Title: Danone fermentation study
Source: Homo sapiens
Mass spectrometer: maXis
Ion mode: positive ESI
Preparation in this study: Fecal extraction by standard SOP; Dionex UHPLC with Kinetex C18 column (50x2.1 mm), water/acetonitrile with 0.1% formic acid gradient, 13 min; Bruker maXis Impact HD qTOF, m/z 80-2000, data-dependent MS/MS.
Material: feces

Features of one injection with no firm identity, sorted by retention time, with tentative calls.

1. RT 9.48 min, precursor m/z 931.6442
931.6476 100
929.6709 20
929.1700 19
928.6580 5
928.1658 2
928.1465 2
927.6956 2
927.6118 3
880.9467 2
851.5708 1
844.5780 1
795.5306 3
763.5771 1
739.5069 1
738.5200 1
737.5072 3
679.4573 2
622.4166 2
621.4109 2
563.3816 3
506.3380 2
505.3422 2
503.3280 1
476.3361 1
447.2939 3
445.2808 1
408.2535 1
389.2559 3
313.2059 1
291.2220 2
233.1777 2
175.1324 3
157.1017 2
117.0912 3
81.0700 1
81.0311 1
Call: By mass alone: 117.0912 C6H13O2+, 81.0700 C6H9+. No formula scored well. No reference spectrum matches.

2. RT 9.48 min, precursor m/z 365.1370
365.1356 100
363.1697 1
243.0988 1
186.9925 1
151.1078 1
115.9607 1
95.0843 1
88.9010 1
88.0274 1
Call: Tentative composition C20H22NaO5+. This scan alone may not settle the call.

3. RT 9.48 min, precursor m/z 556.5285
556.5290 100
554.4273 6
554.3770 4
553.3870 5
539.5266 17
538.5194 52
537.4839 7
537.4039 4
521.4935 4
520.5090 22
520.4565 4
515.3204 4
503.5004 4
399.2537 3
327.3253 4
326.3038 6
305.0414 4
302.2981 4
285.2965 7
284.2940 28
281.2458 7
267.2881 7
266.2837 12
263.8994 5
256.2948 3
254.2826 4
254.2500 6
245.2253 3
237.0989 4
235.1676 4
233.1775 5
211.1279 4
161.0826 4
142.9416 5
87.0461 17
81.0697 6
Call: Tentative composition C34H70NO4+. Likely class: Sphingolipids.
Peak formulas, by exact mass: 556.5290 C34H70NO4+ (precursor) | 538.5194 C34H68NO3+ (H2O lost) | 520.5090 C34H66NO2+ (2 H2O lost) | 327.3253 C21H43O2+ | 326.3038 C20H40NO2+ | 284.2940 C18H38NO+ | 281.2458 C18H33O2+ | 266.2837 C18H36N+ | 254.2826 C17H36N+ | 245.2253 C18H29+ | 235.1676 C15H23O2+ | 81.0697 C6H9+

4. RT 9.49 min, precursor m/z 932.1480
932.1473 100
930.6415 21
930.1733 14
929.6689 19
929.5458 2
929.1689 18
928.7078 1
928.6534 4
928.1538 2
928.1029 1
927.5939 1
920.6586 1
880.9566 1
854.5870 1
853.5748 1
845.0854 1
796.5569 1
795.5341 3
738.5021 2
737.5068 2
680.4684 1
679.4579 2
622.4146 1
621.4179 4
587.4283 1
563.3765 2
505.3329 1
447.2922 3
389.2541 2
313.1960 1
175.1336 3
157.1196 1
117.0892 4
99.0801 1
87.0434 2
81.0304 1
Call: By mass alone: 99.0801 C6H11O+, 87.0434 C4H7O2+. No formula scored well. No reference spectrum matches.

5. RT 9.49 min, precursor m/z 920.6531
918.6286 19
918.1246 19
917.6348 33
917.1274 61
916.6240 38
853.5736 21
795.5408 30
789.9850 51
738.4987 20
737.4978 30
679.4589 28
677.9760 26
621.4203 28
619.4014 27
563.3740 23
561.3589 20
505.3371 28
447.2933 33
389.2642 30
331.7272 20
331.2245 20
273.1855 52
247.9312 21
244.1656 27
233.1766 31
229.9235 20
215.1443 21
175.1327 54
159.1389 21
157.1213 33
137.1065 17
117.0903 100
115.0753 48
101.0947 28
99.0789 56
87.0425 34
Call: By mass alone: 137.1065 C8H13N2+, 117.0903 C6H13O2+, 115.0753 C6H11O2+. No formula scored well. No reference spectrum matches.

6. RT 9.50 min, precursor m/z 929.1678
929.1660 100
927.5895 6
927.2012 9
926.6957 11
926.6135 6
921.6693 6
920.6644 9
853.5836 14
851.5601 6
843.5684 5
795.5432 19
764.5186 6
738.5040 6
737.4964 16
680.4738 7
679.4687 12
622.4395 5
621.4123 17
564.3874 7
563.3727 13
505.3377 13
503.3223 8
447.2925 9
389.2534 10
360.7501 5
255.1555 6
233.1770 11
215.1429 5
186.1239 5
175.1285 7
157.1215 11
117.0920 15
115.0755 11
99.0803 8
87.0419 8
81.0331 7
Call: By mass alone: 157.1215 C9H17O2+, 115.0755 C6H11O2+, 99.0803 C6H11O+, 81.0331 C5H5O+. No formula scored well. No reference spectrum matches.

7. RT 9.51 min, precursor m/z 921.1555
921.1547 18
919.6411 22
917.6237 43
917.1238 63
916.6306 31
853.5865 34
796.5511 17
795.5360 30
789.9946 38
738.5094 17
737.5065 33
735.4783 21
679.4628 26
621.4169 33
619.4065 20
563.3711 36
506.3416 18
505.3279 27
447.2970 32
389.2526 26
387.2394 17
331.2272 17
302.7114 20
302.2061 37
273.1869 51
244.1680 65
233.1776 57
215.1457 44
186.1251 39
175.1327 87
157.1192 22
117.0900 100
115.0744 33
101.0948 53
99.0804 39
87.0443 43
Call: By mass alone: 99.0804 C6H11O+, 87.0443 C4H7O2+. No formula scored well. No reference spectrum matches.

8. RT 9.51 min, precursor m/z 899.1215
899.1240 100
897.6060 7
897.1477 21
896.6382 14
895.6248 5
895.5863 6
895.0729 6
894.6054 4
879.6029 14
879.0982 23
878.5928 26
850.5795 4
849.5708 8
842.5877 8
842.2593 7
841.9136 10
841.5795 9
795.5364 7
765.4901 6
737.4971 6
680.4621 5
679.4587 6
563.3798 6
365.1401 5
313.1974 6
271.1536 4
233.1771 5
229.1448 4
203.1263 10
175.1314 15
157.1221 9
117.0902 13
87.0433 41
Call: By mass alone: 157.1221 C9H17O2+, 87.0433 C4H7O2+. No formula scored well. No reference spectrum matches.

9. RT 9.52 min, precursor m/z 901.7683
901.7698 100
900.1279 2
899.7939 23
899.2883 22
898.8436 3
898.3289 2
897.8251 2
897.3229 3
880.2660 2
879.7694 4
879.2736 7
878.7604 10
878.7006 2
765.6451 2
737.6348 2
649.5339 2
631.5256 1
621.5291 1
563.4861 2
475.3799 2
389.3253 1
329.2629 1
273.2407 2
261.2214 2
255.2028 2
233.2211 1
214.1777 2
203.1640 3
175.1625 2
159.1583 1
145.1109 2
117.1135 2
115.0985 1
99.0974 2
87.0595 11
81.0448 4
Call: By mass alone: 117.1135 C4H13N4+, 81.0448 C4H5N2+. No formula scored well. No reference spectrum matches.

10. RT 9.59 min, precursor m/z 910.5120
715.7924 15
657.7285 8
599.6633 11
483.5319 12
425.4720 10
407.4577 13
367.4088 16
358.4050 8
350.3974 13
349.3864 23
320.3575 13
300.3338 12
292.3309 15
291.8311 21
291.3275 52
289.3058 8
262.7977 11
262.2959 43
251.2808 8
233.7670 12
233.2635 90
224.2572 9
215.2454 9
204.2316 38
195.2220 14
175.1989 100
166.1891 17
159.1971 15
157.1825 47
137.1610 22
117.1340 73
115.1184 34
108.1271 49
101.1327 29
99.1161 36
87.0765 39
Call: By mass alone: 101.1327 C7H17+, 99.1161 C7H15+. No formula scored well. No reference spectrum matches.

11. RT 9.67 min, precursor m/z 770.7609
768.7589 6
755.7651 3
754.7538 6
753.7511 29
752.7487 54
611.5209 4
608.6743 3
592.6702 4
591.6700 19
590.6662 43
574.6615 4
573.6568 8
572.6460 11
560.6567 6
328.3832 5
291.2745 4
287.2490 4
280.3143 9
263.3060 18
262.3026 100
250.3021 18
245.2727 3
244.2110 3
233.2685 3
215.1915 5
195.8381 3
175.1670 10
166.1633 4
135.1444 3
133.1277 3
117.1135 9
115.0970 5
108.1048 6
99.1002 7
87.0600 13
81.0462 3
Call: Mass differences fit H2O to 752.7487. By mass alone: 117.1135 C4H13N4+, 115.0970 C4H11N4+. No formula scored well. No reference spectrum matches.

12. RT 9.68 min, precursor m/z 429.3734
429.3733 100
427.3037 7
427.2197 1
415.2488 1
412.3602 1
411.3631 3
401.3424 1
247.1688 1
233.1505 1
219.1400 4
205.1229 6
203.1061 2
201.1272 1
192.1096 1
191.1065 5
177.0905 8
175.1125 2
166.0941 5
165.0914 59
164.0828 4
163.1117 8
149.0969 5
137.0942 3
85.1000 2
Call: Composition C29H49O2+; not identified further. This scan alone may not settle the call.
Peak formulas, by exact mass: 429.3733 C29H49O2+ (precursor) | 191.1065 C12H15O2+ | 177.0905 C11H13O2+ | 165.0914 C10H13O2+ | 163.1117 C11H15O+

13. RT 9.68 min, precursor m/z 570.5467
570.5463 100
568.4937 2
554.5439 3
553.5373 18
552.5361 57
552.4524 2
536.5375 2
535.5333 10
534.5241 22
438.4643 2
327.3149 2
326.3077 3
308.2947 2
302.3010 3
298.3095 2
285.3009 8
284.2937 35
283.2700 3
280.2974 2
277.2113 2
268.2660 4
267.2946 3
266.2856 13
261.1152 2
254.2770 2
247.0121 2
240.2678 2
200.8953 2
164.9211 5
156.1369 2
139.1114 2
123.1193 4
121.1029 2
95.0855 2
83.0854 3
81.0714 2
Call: Composition C35H72NO4+; not identified further.

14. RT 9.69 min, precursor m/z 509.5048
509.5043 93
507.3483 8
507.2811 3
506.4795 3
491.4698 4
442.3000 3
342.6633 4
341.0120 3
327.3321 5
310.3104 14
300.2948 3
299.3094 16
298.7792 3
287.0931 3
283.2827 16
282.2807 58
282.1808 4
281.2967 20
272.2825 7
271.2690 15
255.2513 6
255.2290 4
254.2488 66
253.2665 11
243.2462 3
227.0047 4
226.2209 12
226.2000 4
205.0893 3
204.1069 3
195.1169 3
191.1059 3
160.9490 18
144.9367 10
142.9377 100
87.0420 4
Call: Composition C32H65N2O2+; not identified further. This scan alone may not settle the call.

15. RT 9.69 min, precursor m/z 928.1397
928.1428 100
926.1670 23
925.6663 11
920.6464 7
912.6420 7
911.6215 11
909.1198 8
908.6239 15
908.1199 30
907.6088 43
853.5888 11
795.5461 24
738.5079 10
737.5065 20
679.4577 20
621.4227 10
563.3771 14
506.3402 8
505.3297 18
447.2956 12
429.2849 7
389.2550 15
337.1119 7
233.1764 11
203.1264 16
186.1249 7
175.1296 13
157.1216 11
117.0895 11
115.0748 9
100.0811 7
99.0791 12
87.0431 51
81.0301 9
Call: By mass alone: 157.1216 C9H17O2+, 115.0748 C6H11O2+. No formula scored well. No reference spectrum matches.

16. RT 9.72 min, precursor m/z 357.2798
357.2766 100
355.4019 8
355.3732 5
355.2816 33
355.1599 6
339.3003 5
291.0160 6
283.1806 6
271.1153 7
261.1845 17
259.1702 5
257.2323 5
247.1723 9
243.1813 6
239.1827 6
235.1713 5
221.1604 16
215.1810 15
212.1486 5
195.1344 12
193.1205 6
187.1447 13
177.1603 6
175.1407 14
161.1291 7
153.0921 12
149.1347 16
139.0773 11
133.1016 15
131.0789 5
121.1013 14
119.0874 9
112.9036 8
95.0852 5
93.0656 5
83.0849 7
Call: Composition C24H37O2+; not identified further. This scan alone may not settle the call.
